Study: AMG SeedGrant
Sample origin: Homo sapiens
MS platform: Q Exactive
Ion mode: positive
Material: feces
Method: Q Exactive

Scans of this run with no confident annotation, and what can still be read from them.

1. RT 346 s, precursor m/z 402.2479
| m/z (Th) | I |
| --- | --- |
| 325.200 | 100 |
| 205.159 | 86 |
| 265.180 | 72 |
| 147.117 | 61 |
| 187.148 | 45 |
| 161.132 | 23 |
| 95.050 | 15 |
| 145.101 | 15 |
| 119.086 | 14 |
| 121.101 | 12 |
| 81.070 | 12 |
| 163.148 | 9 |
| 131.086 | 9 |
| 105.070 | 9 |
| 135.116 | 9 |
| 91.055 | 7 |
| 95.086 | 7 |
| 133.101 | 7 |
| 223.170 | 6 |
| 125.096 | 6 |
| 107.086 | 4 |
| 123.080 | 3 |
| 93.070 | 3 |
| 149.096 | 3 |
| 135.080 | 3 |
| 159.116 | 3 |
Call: Low-mass fragments fit 163.148 C12H19+, 161.132 C12H17+, 147.117 C11H15+, 145.101 C11H13+, 135.116 C10H15+, 133.101 C10H13+, 131.086 C10H11+, 125.096 C8H13O+, 121.101 C9H13+, 119.086 C9H11+, 105.070 C8H9+, 95.086 C7H11+, 95.050 C6H7O+, 91.055 C7H7+, 81.070 C6H9+. Formula: undetermined. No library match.

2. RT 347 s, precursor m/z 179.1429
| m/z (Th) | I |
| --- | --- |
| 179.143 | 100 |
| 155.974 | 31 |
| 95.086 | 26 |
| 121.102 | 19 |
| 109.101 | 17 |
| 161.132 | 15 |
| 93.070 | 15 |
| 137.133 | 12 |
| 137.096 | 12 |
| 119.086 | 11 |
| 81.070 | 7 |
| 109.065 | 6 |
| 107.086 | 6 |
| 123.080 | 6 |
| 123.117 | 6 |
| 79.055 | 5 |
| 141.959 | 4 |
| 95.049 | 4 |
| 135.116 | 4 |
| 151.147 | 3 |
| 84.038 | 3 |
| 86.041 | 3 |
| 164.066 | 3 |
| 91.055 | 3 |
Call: Low-mass fragments fit 161.132 C12H17+, 137.133 C10H17+, 137.096 C9H13O+, 135.116 C10H15+, 123.117 C9H15+, 123.080 C8H11O+, 121.102 C9H13+, 119.086 C9H11+, 109.101 C8H13+, 109.065 C7H9O+, 107.086 C8H11+, 95.086 C7H11+, 95.049 C6H7O+, 93.070 C7H9+, 81.070 C6H9+, 79.055 C6H7+. Formula: undetermined. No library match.

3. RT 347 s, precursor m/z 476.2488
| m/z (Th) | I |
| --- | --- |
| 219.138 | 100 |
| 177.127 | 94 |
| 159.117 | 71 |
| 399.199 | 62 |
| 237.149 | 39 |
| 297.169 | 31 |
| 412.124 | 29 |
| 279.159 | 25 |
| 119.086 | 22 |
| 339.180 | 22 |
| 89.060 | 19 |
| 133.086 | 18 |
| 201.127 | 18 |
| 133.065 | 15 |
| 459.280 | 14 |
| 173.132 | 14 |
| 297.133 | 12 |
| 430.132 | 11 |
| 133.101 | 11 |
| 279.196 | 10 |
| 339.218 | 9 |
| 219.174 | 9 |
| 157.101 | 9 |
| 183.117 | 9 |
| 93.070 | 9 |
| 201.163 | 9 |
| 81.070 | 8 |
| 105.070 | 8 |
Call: Low-mass fragments fit 173.132 C13H17+, 159.117 C12H15+, 157.101 C12H13+, 133.101 C10H13+, 119.086 C9H11+, 105.070 C8H9+, 93.070 C7H9+, 89.060 C4H9O2+, 81.070 C6H9+. Often a marker: 89.060 (polyethylene glycol unit); isomers are possible. Formula: undetermined. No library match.

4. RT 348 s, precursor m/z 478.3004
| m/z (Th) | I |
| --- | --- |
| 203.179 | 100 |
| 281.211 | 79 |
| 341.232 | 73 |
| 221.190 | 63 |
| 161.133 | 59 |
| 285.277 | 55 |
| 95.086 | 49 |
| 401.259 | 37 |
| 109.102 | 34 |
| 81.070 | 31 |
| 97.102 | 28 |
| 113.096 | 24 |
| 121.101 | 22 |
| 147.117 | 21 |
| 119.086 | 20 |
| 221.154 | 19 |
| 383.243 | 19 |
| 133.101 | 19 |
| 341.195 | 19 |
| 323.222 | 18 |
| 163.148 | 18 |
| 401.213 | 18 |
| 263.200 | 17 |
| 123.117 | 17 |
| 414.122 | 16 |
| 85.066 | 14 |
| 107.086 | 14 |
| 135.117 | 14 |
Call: Low-mass fragments fit 163.148 C12H19+, 161.133 C12H17+, 147.117 C11H15+, 135.117 C10H15+, 133.101 C10H13+, 123.117 C9H15+, 121.101 C9H13+, 119.086 C9H11+, 113.096 C7H13O+, 109.102 C8H13+, 107.086 C8H11+, 97.102 C7H13+, 95.086 C7H11+, 85.066 C5H9O+, 81.070 C6H9+. Formula: undetermined. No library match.

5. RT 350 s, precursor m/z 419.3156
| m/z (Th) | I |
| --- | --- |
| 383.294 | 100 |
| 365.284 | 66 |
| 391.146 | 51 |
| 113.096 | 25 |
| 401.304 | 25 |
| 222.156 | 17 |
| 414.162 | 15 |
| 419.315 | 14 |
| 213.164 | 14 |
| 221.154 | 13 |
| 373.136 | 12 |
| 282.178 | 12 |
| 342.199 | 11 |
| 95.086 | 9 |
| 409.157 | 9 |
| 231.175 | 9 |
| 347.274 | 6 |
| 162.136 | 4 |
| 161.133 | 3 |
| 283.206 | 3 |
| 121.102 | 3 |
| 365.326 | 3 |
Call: Low-mass fragments fit 113.096 C7H13O+, 95.086 C7H11+. Formula: undetermined. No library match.

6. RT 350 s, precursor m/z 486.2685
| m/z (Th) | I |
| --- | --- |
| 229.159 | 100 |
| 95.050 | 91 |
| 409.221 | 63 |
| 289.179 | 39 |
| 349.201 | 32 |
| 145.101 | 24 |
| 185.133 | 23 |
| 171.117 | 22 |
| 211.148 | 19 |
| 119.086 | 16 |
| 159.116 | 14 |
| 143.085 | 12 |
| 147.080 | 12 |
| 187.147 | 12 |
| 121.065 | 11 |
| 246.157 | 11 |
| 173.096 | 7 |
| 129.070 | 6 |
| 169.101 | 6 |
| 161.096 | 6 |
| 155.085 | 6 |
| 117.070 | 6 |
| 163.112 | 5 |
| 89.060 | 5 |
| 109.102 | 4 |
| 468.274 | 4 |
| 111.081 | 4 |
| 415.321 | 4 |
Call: Low-mass fragments fit 171.117 C13H15+, 169.101 C13H13+, 163.112 C11H15O+, 159.116 C12H15+, 155.085 C12H11+, 145.101 C11H13+, 143.085 C11H11+, 129.070 C10H9+, 121.065 C8H9O+, 119.086 C9H11+, 117.070 C9H9+, 95.050 C6H7O+, 89.060 C4H9O2+. Formula: undetermined. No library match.

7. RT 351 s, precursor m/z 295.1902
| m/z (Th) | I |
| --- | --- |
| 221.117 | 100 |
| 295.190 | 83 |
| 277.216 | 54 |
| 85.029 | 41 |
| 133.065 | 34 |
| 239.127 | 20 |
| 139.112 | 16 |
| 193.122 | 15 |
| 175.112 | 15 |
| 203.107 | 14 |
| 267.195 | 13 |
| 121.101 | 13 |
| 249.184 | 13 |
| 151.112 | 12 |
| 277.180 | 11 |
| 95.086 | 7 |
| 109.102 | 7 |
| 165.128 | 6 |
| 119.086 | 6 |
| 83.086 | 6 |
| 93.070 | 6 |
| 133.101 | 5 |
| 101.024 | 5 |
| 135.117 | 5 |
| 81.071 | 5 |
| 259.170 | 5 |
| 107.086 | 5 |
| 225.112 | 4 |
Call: Low-mass fragments fit 165.128 C11H17O+, 151.112 C10H15O+, 139.112 C9H15O+, 133.101 C10H13+, 121.101 C9H13+, 119.086 C9H11+, 109.102 C8H13+, 101.024 C4H5O3+, 95.086 C7H11+, 93.070 C7H9+, 85.029 C4H5O2+, 83.086 C6H11+. Formula: undetermined. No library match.

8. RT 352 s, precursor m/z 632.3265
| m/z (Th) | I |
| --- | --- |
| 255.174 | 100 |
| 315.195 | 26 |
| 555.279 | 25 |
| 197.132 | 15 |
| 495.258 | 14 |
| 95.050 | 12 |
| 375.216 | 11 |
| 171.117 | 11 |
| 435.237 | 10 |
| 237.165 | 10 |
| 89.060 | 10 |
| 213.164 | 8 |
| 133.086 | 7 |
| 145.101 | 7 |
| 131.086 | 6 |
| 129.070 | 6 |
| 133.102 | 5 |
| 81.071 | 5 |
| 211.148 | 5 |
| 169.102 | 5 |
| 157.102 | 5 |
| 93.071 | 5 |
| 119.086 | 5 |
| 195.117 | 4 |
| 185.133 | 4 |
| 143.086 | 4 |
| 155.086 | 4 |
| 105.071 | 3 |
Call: Low-mass fragments fit 171.117 C13H15+, 145.101 C11H13+, 133.102 C10H13+, 133.086 C6H13O3+, 131.086 C10H11+, 129.070 C10H9+, 95.050 C6H7O+, 89.060 C4H9O2+. Formula: undetermined. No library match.

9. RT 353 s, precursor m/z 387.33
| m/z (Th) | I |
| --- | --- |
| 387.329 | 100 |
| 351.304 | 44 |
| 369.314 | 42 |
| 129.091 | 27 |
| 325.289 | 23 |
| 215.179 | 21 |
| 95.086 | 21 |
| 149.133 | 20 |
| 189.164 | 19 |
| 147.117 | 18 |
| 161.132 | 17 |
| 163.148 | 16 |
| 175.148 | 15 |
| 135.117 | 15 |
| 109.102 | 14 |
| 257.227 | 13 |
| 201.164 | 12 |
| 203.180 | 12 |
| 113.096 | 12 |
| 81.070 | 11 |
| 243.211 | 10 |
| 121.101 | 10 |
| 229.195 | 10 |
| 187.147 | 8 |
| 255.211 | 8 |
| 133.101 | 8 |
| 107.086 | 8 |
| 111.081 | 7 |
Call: Low-mass fragments fit 163.148 C12H19+, 161.132 C12H17+, 149.133 C11H17+, 147.117 C11H15+, 135.117 C10H15+, 133.101 C10H13+, 129.091 C7H13O2+, 121.101 C9H13+, 113.096 C7H13O+, 111.081 C7H11O+, 109.102 C8H13+, 107.086 C8H11+, 95.086 C7H11+, 81.070 C6H9+. Formula: undetermined. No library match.

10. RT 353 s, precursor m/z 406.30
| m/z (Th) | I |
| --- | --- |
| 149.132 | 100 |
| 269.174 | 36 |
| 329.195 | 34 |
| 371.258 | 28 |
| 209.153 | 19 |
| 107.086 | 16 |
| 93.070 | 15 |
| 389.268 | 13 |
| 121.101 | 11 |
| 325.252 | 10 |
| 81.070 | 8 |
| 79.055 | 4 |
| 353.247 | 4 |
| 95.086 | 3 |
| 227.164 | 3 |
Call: Low-mass fragments fit 149.132 C11H17+, 121.101 C9H13+, 107.086 C8H11+, 93.070 C7H9+, 81.070 C6H9+. Formula: undetermined. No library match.

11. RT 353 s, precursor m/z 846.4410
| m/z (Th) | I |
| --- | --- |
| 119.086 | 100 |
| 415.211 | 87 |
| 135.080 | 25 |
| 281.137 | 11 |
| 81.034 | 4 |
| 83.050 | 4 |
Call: Low-mass fragments fit 135.080 C9H11O+, 119.086 C9H11+. Formula: undetermined. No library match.

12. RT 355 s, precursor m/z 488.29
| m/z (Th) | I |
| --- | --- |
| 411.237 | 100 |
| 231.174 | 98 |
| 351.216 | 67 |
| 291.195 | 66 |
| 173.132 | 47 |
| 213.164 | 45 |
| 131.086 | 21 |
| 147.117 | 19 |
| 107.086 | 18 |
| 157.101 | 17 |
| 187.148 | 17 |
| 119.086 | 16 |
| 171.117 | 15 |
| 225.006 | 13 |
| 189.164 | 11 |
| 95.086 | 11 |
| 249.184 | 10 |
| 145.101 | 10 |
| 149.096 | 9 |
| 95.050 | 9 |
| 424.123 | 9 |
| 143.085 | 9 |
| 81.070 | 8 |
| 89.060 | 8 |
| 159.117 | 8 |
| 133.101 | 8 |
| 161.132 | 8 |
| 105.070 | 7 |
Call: Low-mass fragments fit 173.132 C13H17+, 171.117 C13H15+, 161.132 C12H17+, 159.117 C12H15+, 157.101 C12H13+, 149.096 C10H13O+, 147.117 C11H15+, 145.101 C11H13+, 143.085 C11H11+, 133.101 C10H13+, 131.086 C10H11+, 119.086 C9H11+, 107.086 C8H11+, 105.070 C8H9+, 95.086 C7H11+, 95.050 C6H7O+, 89.060 C4H9O2+, 81.070 C6H9+. Formula: undetermined. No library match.

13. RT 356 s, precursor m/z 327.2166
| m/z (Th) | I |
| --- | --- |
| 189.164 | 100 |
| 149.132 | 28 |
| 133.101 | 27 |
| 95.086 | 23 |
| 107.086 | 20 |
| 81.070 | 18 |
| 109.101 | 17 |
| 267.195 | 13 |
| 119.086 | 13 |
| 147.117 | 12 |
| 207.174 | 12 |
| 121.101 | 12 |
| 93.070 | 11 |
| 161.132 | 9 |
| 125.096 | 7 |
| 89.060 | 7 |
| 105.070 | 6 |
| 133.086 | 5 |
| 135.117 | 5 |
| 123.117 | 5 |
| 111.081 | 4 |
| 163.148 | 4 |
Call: Low-mass fragments fit 161.132 C12H17+, 149.132 C11H17+, 147.117 C11H15+, 135.117 C10H15+, 133.101 C10H13+, 125.096 C8H13O+, 121.101 C9H13+, 119.086 C9H11+, 109.101 C8H13+, 107.086 C8H11+, 105.070 C8H9+, 95.086 C7H11+, 93.070 C7H9+, 89.060 C4H9O2+, 81.070 C6H9+. Formula: undetermined. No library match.

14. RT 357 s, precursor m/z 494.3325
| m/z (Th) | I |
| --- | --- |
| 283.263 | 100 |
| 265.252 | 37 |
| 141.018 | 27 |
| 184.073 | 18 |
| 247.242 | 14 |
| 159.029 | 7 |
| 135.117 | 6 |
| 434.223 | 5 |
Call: Low-mass fragments fit 135.117 C10H15+. Formula: undetermined. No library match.

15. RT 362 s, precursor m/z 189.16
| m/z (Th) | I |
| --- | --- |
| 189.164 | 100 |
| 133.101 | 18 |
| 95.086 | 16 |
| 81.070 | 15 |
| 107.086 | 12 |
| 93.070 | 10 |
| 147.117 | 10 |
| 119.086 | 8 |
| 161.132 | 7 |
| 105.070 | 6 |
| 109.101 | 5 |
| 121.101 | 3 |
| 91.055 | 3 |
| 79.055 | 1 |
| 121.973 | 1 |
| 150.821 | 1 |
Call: The ion at 95.086 would be the monomer if this is a proton-bound dimer. Low-mass fragments fit 109.101 C8H13+, 95.086 C7H11+, 81.070 C6H9+. Formula: undetermined. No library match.

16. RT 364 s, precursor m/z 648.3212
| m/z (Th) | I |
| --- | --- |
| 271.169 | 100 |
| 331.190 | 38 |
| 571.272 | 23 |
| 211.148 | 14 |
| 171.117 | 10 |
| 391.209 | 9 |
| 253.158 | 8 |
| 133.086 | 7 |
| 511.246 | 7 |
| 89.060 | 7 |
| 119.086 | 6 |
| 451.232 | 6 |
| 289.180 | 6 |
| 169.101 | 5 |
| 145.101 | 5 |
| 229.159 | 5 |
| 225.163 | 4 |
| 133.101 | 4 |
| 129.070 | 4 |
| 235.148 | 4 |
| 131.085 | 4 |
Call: Low-mass fragments fit 171.117 C13H15+, 133.086 C6H13O3+, 119.086 C9H11+, 89.060 C4H9O2+. Formula: undetermined. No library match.

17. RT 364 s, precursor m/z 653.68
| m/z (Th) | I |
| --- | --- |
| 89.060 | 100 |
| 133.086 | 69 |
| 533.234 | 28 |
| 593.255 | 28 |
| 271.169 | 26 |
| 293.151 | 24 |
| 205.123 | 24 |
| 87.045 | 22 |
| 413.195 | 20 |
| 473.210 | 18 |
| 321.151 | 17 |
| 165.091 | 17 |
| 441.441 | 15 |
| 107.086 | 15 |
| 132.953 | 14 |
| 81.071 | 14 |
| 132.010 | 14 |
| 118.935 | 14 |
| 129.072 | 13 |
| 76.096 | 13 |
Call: Low-mass fragments fit 133.086 C6H13O3+, 107.086 C8H11+, 89.060 C4H9O2+, 87.045 C4H7O2+. Often a marker: 133.086 (polyethylene glycol unit), 89.060 (polyethylene glycol unit); isomers are possible. Formula: undetermined. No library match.

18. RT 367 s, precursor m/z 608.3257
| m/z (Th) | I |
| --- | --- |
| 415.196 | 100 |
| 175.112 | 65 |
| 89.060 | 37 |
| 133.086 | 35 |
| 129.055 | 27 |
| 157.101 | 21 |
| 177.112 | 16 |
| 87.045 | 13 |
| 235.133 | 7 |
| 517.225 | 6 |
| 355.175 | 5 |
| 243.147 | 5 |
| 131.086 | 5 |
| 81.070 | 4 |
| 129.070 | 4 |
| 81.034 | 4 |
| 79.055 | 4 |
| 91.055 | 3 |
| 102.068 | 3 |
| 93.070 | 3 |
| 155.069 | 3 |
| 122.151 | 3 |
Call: Low-mass fragments fit 157.101 C12H13+, 133.086 C6H13O3+, 129.055 C6H9O3+, 89.060 C4H9O2+, 87.045 C4H7O2+. Often a marker: 133.086 (polyethylene glycol unit), 89.060 (polyethylene glycol unit); isomers are possible. Formula: undetermined. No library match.

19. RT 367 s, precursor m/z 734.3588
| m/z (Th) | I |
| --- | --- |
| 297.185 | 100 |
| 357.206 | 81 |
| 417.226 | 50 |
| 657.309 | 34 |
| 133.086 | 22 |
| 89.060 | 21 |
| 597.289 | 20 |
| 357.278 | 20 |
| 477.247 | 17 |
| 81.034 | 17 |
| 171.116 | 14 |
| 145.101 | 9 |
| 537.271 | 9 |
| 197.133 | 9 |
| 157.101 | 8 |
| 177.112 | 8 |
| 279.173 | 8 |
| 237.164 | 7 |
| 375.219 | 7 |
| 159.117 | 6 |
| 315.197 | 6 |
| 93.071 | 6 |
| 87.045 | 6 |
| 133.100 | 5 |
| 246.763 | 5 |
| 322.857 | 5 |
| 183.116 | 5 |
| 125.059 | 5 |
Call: Low-mass fragments fit 159.117 C12H15+, 157.101 C12H13+, 145.101 C11H13+, 133.086 C6H13O3+, 93.071 C7H9+, 89.060 C4H9O2+, 87.045 C4H7O2+. Often a marker: 133.086 (polyethylene glycol unit), 89.060 (polyethylene glycol unit); isomers are possible. Formula: undetermined. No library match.
